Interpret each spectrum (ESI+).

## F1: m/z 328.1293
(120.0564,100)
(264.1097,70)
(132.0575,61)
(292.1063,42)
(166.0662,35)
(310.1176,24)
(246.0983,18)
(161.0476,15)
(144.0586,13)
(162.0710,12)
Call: Precursor loses H2O to 310.1176, 2 H2O to 292.1063. RT 32 s.

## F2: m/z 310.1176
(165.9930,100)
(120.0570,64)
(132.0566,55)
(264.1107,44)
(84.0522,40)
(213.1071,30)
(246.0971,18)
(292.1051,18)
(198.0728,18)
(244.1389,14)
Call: Precursor loses CH2O2 to 264.1107. Ranked ion formulas (unconfirmed): C10H21N3O6P+ (score 0.12, explains 79%). RT 35 s.

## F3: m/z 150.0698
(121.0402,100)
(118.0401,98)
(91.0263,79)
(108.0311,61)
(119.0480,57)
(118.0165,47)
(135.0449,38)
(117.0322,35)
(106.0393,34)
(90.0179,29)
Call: Unassigned. RT 52 s.

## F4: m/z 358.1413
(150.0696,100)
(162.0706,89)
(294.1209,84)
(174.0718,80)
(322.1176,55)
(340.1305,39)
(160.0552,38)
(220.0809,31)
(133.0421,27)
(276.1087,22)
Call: Precursor loses H2O to 340.1305. RT 54 s.

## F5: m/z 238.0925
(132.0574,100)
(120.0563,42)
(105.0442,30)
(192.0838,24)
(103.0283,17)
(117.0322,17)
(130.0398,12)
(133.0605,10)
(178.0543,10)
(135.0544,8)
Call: Small ions: 130.0398 C7H4N3+, 105.0442 C6H5N2+. RT 61 s.

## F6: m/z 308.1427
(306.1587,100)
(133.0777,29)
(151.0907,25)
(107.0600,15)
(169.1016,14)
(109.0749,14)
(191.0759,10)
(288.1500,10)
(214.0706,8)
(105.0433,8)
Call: Small ions: 169.1016 C13H13+, 107.0600 C6H7N2+. RT 157 s.

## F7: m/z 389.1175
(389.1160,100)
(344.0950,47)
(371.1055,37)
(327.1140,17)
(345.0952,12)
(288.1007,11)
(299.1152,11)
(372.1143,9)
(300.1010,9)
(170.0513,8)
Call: Precursor loses H2O to 371.1055, CH3NO to 344.0950. RT 169 s.

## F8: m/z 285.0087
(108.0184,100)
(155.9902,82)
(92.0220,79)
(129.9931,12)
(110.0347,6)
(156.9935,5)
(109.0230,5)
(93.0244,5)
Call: Unassigned. RT 169 s.

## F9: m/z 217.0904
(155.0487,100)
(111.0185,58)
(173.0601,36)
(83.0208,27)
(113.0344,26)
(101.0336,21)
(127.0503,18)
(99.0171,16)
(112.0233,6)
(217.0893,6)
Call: Not annotated. RT 169 s.

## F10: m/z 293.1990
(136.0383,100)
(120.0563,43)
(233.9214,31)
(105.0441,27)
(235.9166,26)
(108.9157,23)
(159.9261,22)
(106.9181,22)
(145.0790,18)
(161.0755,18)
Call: Small ions: 105.0441 C6H5N2+. RT 191 s.

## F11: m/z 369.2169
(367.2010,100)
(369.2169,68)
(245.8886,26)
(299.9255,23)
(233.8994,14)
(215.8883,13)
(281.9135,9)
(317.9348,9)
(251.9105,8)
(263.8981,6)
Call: Ranked ion formulas (unconfirmed): C22H29N2O3+ (score 0.15, explains 20%). RT 193 s.

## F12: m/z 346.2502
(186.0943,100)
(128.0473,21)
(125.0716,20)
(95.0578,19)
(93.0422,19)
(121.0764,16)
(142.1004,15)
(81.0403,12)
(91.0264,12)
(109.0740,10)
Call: Small ions: 125.0716 C6H9N2O+, 121.0764 C7H9N2+. RT 206 s.

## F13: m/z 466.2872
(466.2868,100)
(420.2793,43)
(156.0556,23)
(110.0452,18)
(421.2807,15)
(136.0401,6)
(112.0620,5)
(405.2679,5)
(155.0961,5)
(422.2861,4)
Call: Precursor loses CH2O2 to 420.2793. Small ions: 156.0556 C9H6N3+. RT 209 s.

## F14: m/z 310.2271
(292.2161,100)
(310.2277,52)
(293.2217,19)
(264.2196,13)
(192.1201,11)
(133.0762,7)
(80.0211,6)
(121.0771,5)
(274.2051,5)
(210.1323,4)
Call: Precursor loses H2O to 292.2161. Small ions: 133.0762 C8H9N2+. RT 209 s.

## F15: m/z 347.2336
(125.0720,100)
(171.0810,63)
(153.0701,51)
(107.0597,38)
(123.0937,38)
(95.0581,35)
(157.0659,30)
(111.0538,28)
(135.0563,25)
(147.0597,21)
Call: Tentative composition C20H31N2O3+. RT 212 s.

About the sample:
Organism or sample type: Clavariadelphus truncatus
Acquired on: impact HD
Material: mushroom fruiting body tissue
Extract: methanol
Setting: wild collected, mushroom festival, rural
Project: Mount Pisgah Mushrooms 2019 Samples
